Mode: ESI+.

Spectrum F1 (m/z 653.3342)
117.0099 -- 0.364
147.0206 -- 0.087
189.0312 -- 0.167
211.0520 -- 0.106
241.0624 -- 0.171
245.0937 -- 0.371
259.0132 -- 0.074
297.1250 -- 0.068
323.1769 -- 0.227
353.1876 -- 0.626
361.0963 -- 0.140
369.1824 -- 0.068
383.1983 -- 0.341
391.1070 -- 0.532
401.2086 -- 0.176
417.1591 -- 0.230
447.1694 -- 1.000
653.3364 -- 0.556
Ion formula probably C34H55O8P2+. Confidence 0.57. Eluted at 711 s.

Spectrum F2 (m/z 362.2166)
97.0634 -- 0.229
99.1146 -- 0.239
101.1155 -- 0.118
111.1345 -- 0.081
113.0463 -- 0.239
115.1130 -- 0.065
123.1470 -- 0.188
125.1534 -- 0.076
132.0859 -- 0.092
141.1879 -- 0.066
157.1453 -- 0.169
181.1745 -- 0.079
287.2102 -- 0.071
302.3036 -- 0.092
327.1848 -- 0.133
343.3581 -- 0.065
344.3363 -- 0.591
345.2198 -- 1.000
Composition C17H32NO7+; not identified further. A better scan would help confirm this. Eluted at 714 s.

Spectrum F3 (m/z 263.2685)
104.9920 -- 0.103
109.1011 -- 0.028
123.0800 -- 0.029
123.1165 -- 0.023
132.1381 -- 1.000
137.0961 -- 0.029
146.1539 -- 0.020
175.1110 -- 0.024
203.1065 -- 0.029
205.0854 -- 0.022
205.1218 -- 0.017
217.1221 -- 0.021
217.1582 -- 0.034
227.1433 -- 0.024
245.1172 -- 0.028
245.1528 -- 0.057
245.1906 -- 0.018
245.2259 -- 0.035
Ion formula probably C14H35N2O2+. Confidence 0.74. Eluted at 717 s.

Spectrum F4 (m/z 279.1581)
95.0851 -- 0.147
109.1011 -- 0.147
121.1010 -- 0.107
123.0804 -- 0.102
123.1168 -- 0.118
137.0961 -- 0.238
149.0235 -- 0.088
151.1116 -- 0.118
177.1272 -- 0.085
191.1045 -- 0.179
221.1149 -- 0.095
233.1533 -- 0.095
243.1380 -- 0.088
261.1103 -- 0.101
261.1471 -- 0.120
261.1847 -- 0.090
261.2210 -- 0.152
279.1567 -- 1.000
Neutral losses: H2O to 261.1471, 2 H2O to 243.1380, CH2O2 to 233.1533. Ion C16H23O4+, likely [M+H]+ of C16H22O4; structure open. Confidence 0.75. Eluted at 721 s.
Candidates for C16H22O4 [M+H]+, with the chance of each: Dibutyl phthalate, CCCCOC(=O)c1ccccc1C(=O)OCCCC, p=10%; other, p=90%

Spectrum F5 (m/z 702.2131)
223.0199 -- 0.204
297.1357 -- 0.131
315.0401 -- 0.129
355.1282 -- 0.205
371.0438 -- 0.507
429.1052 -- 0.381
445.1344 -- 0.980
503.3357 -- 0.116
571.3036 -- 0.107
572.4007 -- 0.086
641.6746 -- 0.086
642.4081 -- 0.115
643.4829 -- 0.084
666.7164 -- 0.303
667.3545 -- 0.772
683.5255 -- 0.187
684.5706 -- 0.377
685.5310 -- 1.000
Reads as siloxane background ion. A better scan would help confirm this. Confidence 0.93. Eluted at 728 s.

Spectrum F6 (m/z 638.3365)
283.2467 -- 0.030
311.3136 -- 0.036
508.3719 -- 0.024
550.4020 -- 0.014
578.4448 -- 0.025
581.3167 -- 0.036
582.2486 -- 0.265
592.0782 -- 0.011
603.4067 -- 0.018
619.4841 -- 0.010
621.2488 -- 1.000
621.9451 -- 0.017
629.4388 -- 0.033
Ion formula probably C33H54NO7P2+. This ion alone may not settle the call. Much of the strong signal is not assigned to this ion. Eluted at 734 s.

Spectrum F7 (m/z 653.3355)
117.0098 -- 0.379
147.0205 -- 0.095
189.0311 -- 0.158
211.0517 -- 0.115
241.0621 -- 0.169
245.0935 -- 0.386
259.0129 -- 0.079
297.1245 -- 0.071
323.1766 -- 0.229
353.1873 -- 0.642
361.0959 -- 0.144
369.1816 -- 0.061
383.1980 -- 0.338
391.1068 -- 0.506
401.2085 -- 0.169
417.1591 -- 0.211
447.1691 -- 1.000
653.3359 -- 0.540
Ion formula probably C34H55O8P2+. Confidence 0.57. Eluted at 743 s.

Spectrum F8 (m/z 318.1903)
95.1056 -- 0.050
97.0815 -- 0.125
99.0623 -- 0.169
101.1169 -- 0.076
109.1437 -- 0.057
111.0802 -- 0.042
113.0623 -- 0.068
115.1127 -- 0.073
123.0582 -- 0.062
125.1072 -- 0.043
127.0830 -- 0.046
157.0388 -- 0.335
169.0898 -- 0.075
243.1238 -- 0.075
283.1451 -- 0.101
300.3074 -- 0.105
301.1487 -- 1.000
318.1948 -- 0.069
Composition C15H28NO6+; not identified further. A better scan would help confirm this. Much of the strong signal is not assigned to this ion. Eluted at 752 s.

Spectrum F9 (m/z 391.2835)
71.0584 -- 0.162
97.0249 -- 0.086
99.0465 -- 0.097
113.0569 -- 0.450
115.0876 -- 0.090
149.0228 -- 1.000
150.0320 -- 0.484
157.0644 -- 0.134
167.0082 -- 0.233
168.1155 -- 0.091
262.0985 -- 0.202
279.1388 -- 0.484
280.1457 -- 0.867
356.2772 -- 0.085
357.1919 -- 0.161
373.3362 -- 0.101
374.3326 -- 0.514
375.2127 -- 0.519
Ion formula probably C24H39O4+. Much of the strong signal is not assigned to this ion. Eluted at 753 s.

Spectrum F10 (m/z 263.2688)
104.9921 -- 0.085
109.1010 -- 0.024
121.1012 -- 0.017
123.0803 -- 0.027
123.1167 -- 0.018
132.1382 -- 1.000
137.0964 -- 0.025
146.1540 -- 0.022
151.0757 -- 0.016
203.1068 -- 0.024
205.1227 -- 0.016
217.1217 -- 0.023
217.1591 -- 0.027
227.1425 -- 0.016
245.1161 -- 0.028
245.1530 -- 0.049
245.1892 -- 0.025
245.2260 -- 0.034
Ion formula probably C14H35N2O2+. Confidence 0.74. Eluted at 753 s.

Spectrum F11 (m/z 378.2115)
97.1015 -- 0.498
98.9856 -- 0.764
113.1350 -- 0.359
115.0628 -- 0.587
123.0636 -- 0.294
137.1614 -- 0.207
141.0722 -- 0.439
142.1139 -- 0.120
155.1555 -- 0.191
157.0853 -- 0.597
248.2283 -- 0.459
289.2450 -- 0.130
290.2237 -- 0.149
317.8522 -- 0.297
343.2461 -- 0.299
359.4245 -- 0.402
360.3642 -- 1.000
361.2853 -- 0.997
Ion formula probably C17H32NO8+. A better scan would help confirm this. Eluted at 756 s.

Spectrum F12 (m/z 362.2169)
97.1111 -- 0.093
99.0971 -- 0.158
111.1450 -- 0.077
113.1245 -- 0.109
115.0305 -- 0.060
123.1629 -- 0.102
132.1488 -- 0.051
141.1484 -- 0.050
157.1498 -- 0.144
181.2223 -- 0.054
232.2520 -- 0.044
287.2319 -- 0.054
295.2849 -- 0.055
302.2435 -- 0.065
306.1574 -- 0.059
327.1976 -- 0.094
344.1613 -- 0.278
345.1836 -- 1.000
Ion formula probably C17H32NO7+. A better scan would help confirm this. Eluted at 760 s.

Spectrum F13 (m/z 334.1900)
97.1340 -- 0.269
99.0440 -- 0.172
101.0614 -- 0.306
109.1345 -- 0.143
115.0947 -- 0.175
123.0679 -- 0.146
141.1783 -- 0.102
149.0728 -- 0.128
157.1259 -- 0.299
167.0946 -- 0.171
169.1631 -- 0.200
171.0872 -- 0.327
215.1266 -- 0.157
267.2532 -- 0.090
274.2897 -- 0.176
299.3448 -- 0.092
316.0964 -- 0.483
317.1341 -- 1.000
Small ions: 171.0872 C6H11N4O2+, 99.0440 C5H7O2+. Eluted at 766 s.

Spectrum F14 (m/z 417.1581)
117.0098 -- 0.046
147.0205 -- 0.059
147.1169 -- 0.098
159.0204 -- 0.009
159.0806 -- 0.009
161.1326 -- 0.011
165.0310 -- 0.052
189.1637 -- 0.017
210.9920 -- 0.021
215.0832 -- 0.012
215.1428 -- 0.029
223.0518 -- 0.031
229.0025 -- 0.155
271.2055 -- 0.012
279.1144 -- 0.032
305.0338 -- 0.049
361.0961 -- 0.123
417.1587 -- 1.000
Neutral losses: C4H8 to 361.0961. Ion C19H31O6P2+, likely [M+H]+ of C19H30O6P2; structure open. Confidence 0.81. Eluted at 766 s.
Candidates for C19H30O6P2 [M+H]+, with the chance of each: CC(C)(C)c1ccc(OP2OCC3(COP(O)OC3)CO2)c(C(C)(C)C)c1, p=55%; other, p=45%

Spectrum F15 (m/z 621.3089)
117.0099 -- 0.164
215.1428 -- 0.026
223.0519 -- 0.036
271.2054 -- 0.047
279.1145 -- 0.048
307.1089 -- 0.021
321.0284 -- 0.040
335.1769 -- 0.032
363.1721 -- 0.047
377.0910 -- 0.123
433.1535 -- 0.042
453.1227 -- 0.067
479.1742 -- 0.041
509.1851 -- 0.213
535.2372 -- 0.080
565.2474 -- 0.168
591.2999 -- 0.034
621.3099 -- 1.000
Neutral losses: CH2O to 591.2999, C4H8 to 565.2474. Tentatively CC(C)(C)c1ccc(OP2OCC3(CO2)COP(=O)(Oc2ccc(C(C)(C)C)cc2C(C)(C)C)OC3)c(C(C)(C)C)c1 (C33H50O7P2, [M+H]+). Confidence 0.55. Eluted at 783 s.
Candidates for C33H50O7P2 [M+H]+, with the chance of each: CC(C)(C)c1ccc(OP2OCC3(CO2)COP(=O)(Oc2ccc(C(C)(C)C)cc2C(C)(C)C)OC3)c(C(C)(C)C)c1, p=55%; other, p=45%

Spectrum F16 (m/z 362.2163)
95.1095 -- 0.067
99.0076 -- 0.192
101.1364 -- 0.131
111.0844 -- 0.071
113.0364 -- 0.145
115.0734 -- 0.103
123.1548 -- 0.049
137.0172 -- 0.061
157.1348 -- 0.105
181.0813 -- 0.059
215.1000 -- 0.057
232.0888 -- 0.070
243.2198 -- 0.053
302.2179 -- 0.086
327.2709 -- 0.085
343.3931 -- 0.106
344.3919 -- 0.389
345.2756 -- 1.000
Composition C17H32NO7+; not identified further. A better scan would help confirm this. Eluted at 787 s.

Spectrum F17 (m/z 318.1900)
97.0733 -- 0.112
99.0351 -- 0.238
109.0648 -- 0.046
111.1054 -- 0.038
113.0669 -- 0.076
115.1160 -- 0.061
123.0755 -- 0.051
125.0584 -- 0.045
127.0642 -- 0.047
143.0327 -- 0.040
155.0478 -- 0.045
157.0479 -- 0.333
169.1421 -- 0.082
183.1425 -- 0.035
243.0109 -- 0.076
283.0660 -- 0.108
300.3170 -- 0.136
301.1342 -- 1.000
Composition C15H28NO6+; not identified further. A better scan would help confirm this. Much of the strong signal is not assigned to this ion. Eluted at 788 s.

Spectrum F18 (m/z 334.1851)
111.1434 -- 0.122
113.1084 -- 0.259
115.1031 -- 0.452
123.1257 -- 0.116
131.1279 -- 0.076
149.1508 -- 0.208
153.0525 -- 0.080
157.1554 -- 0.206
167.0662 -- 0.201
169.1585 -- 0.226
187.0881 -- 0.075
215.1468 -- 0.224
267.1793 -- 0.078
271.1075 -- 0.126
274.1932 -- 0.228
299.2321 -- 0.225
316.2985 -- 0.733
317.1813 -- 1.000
Composition C15H28NO7+; not identified further. A better scan would help confirm this. Eluted at 792 s.

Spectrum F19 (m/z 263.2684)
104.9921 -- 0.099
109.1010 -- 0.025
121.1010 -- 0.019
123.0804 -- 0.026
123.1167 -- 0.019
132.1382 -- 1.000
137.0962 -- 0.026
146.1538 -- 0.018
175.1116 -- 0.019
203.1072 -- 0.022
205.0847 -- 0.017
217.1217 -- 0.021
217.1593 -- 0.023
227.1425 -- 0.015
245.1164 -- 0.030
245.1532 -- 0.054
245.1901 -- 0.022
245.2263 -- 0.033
Ion formula probably C14H35N2O2+. Confidence 0.74. Eluted at 798 s.

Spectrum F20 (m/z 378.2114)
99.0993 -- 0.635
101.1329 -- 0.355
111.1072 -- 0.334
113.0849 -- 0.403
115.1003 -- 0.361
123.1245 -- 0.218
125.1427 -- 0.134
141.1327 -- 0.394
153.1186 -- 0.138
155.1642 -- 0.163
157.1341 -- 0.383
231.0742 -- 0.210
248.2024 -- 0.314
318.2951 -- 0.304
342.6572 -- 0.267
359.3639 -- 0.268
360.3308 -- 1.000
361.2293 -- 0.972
Small ions: 101.1329 C7H17+. Eluted at 801 s.

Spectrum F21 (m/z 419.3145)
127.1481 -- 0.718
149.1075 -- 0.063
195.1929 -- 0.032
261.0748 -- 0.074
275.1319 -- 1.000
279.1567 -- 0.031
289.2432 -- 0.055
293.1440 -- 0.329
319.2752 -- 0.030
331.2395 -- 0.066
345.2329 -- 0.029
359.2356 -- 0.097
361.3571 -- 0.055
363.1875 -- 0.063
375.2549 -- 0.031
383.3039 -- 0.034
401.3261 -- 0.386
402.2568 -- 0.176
Ion formula probably C26H43O4+. Much of the strong signal is not assigned to this ion. Eluted at 802 s.

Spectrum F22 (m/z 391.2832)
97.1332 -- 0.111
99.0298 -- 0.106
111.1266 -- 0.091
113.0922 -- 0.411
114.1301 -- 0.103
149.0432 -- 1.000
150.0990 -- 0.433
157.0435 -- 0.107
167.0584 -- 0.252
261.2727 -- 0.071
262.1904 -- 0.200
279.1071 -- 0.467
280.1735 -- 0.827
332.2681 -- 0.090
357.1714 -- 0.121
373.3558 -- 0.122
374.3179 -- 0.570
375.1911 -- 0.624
Ion formula probably C24H39O4+. Much of the strong signal is not assigned to this ion. Eluted at 812 s.

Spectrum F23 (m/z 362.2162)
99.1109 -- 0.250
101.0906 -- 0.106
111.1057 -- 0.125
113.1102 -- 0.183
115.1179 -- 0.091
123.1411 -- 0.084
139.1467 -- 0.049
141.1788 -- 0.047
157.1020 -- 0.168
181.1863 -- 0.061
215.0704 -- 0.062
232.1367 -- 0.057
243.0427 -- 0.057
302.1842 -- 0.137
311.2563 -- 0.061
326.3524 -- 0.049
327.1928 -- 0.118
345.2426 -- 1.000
Composition C17H32NO7+; not identified further. A better scan would help confirm this. Eluted at 815 s.

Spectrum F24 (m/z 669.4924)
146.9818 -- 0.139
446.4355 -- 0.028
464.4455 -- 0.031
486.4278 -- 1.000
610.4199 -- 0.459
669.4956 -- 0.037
Neutral losses: C3H9N to 610.4199. A weak lead: SM 30:1;O2, C35H71N2O6P, [M+Na]+. Confidence 0.54. Eluted at 819 s.

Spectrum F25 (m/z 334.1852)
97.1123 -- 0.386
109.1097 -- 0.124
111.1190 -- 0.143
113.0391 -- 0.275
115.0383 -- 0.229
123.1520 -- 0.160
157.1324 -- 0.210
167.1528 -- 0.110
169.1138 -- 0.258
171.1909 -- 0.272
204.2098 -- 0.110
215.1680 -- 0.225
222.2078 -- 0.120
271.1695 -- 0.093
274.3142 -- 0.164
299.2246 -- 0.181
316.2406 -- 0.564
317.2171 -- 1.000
Small ions: 115.0383 C5H7O3+, 113.0391 C9H5+. Eluted at 821 s.

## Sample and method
Organism or sample type: Homo sapiens
Instrument: LTQ Velos ETD
Preparation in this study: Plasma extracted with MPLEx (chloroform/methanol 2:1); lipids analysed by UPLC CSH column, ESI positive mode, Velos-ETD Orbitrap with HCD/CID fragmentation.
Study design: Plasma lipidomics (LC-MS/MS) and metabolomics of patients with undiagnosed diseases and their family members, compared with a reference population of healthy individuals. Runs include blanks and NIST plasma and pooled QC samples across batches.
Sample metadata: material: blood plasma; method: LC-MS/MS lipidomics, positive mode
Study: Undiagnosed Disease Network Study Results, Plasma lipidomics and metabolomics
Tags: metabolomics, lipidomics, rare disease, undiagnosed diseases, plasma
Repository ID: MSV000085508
